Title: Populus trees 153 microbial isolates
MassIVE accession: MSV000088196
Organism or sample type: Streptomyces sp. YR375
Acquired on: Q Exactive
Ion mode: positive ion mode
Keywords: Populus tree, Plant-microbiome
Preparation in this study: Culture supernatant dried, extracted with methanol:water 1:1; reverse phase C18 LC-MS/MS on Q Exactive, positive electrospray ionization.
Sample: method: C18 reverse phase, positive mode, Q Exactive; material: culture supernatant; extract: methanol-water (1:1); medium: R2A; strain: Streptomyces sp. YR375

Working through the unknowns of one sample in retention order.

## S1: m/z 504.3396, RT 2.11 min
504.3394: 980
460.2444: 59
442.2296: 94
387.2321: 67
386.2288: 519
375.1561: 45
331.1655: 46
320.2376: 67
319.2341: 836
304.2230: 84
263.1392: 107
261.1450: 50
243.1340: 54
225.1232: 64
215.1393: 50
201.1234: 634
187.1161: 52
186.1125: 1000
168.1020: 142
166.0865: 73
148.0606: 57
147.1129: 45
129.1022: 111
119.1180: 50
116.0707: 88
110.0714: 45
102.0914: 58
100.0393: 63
By mass alone: 148.0606 C5H10NO4+, 129.1022 C6H13N2O+, 116.0707 C5H10NO2+, 102.0914 C5H12NO+, 100.0393 C4H6NO2+. No formula scored well. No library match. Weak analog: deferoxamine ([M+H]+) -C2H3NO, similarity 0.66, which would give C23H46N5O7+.

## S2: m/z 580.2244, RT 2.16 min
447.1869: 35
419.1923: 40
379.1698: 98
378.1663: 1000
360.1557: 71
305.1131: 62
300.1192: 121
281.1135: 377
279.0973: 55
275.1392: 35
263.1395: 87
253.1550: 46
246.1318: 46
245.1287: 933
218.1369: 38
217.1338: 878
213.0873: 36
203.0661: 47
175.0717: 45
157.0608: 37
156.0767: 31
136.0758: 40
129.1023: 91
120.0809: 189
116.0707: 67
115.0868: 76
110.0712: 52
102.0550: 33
Ion C25H34N5O11+, likely [M+H]+ of C25H33N5O11; structure open. Class: Polypeptides.
Possible structures for C25H33N5O11 [M+H]+ (probability): NC(CO)C(=O)NC(CC(=O)O)C(=O)N1CCCC1C(=O)NC(Cc1ccccc1)C(=O)NC(CC(=O)O)C(=O)O (in silico) 0.11; not listed 0.89

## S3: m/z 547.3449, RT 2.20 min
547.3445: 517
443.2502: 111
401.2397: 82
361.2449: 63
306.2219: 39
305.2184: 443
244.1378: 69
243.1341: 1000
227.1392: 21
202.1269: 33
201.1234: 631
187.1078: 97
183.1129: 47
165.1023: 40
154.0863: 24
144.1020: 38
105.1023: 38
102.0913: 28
[M+H]+ of C24H46N6O8; best candidate, uncertain: CC(=O)N(O)CCCCCNC(=O)CCC(=O)N(O)CCCCCNC(=O)CCC(=O)N(O)CCCCN. Class: Fatty Acyls.
Possible structures for C24H46N6O8 [M+H]+ (probability): CC(=O)N(O)CCCCCNC(=O)CCC(=O)N(O)CCCCCNC(=O)CCC(=O)N(O)CCCCN 0.52; not listed 0.48

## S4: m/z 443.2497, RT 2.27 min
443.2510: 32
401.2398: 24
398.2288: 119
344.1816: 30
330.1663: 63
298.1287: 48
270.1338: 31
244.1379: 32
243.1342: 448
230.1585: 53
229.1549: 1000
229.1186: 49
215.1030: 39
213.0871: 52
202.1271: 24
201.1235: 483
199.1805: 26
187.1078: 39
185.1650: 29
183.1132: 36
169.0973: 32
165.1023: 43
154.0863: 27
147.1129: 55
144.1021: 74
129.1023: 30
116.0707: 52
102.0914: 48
Precursor loses CH3NO to 398.2288. Ion C20H35N4O7+, likely [M+H]+ of C20H34N4O7; structure open.

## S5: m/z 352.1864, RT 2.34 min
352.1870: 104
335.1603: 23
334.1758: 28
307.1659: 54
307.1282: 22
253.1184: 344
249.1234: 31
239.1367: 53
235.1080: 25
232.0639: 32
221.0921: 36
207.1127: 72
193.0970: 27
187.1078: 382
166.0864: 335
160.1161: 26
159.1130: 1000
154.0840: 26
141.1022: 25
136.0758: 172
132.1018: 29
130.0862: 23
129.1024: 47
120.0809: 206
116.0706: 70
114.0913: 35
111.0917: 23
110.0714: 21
[M+H]+ of C17H25N3O5; a weak lead is Val-Ser-Phe, CC(C)C(N)C(=O)NC(CO)C(=O)NC(Cc1ccccc1)C(=O)O or something close to it. Class: Polypeptides.
Possible structures for C17H25N3O5 [M+H]+ (probability): Val-Ser-Phe, CC(C)C(N)C(=O)NC(CO)C(=O)NC(Cc1ccccc1)C(=O)O 0.62; Ser-Val-Phe, CC(C)C(NC(=O)C(N)CO)C(=O)NC(Cc1ccccc1)C(=O)O 0.03; not listed 0.35

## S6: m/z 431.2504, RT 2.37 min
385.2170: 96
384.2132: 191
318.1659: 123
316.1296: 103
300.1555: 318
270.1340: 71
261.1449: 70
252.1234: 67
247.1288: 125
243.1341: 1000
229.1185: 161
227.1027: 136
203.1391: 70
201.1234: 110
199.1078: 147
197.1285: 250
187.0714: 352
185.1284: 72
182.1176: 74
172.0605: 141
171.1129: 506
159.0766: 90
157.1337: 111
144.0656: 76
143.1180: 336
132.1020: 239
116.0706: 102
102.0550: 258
Ion C19H35N4O7+, likely [M+H]+ of C19H34N4O7; structure open.

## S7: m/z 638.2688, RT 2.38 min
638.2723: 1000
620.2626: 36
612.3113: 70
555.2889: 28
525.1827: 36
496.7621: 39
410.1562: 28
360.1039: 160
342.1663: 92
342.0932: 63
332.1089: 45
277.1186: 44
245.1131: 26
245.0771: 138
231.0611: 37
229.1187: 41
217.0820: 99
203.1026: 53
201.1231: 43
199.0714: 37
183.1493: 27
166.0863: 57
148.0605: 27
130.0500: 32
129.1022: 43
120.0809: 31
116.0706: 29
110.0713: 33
By mass alone: 130.0500 C5H8NO3+, 129.1022 C6H13N2O+, 120.0809 C8H10N+, 116.0706 C5H10NO2+, 110.0713 C5H8N3+. No formula scored well. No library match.

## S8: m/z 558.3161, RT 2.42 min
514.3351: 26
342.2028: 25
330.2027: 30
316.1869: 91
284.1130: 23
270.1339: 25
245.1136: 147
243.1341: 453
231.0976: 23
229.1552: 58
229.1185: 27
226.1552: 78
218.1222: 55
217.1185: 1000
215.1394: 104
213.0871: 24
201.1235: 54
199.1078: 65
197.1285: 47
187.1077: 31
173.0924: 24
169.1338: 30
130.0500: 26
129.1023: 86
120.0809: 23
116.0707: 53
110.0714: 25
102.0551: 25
By mass alone: 129.1023 C6H13N2O+, 116.0707 C5H10NO2+. No formula scored well. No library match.

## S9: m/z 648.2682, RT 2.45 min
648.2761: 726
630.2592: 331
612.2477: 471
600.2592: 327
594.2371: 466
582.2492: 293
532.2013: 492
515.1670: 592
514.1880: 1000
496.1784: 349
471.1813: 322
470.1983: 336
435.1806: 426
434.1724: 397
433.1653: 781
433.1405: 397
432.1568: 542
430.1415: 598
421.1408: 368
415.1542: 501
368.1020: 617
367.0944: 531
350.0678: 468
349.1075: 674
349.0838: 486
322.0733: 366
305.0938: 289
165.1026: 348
Precursor loses H2O to 630.2592, 2 H2O to 612.2477, 3 H2O to 594.2371. By mass alone: 165.1026 C9H13N2O+. Tentative formulas, best first: C36H39N3NaO7+ (100% of fragment height). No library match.

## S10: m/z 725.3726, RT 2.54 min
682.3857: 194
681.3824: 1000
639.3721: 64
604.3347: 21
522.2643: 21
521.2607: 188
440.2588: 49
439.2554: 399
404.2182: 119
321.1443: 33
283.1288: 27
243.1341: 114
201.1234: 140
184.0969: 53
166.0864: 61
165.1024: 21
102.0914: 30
Precursor loses CO2 to 681.3824. No formula scored well. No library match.

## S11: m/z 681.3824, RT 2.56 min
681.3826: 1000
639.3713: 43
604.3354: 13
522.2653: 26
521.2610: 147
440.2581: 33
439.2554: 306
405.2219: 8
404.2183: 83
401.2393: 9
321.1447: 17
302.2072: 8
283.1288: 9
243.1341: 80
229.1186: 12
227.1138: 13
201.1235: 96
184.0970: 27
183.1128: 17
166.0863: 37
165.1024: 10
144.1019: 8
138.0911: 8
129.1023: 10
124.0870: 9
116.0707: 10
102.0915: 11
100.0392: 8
Precursor loses C2H2O to 639.3713. Ion C32H53N6O10+, likely [M+H]+ of C32H52N6O10; structure open.

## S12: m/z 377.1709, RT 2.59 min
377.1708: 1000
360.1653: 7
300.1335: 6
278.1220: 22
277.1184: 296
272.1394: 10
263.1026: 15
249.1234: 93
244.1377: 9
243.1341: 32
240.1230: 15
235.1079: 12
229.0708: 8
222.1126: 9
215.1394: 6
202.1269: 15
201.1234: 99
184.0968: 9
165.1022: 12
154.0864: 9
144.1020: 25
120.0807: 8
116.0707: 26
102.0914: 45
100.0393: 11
Ion formula probably C19H25N2O6+. Another ion of the same compound would help confirm this.

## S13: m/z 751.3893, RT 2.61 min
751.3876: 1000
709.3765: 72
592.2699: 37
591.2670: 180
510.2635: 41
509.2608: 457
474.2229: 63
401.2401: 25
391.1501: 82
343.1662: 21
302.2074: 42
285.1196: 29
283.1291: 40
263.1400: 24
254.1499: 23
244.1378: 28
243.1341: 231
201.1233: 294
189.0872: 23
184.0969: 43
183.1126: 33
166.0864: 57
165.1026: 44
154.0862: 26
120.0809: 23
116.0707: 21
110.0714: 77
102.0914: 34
By mass alone: 165.1026 C9H13N2O+, 154.0862 C8H12NO2+, 110.0714 C5H8N3+, 102.0914 C5H12NO+. No formula scored well. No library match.

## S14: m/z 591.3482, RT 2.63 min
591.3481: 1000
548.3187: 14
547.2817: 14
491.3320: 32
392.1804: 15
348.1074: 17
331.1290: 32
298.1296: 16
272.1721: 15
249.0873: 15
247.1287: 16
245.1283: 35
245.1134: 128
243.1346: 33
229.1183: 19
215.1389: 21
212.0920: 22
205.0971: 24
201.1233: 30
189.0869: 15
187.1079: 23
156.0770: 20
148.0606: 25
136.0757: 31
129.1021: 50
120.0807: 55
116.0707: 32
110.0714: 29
Ion C27H48N6NaO7+, likely [M+Na]+ of C27H48N6O7; structure open. Another ion of the same compound would help confirm this.

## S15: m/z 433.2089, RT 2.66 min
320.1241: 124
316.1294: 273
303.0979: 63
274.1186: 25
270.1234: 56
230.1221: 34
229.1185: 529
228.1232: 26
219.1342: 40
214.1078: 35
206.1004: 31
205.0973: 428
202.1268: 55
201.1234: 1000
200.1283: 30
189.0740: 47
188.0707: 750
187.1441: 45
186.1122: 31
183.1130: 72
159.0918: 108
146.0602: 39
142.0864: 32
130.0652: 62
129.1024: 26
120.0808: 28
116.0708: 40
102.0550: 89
[M+H]+ of C21H28N4O6; a weak lead is CC(C)C(N)C(=O)NC(Cc1c[nH]c2ccccc12)C(=O)NC(CCC(=O)O)C(=O)O or something close to it.

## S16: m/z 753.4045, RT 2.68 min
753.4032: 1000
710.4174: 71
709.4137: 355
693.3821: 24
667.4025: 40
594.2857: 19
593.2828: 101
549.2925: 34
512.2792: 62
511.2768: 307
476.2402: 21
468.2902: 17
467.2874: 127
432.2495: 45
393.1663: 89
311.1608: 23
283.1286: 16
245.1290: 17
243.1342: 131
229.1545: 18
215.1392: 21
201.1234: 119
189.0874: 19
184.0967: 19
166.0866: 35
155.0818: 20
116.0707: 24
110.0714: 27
Precursor loses CO2 to 709.4137, C3H2O3 to 667.4025. By mass alone: 155.0818 C7H11N2O2+, 116.0707 C5H10NO2+, 110.0714 C5H8N3+. Tentative formulas, best first: C35H57N6O12+ (95% of fragment height). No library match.

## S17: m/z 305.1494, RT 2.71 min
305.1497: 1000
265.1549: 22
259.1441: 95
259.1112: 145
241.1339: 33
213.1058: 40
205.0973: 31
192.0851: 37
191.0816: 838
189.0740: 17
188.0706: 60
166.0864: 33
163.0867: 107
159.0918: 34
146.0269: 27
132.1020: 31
Precursor loses CH2O2 to 259.1441. Ion C16H21N2O4+, likely [M+H]+ of C16H20N2O4; structure open. This scan alone may not settle the call.
Possible structures for C16H20N2O4 [M+H]+ (probability): CC(=O)N1CCCC1C(=O)NC(Cc1ccccc1)C(=O)O 0.16; not listed 0.84

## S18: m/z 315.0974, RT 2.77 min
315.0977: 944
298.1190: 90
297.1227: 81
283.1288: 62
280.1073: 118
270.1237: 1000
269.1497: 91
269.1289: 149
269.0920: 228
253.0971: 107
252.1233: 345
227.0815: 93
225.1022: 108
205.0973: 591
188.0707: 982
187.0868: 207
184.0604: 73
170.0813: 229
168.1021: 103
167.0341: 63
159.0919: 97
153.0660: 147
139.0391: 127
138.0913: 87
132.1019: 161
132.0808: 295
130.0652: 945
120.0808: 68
Precursor loses CH2O2 to 269.0920. Ion C16H15N2O5+, likely [M+H]+ of C16H14N2O5; structure open.

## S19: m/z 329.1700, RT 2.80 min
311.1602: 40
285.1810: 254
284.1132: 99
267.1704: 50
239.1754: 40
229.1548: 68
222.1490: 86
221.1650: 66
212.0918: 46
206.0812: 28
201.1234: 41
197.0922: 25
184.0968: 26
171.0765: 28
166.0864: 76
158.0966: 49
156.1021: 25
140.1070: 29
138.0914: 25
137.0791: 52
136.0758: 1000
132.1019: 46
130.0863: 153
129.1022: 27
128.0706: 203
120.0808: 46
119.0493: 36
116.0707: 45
Precursor loses CO2 to 285.1810. Ion C15H25N2O6+, likely [M+H]+ of C15H24N2O6; structure open.
